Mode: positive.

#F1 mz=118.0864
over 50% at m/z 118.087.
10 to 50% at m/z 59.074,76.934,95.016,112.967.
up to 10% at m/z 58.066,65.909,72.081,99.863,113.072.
Composition C5H12NO2+; not identified further. RT = 12.0 min

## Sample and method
MS platform: Q Exactive
Run type: blank
Method: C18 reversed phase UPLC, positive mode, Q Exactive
Dataset: Massive Cotton pos gutcontent faeces
Accession: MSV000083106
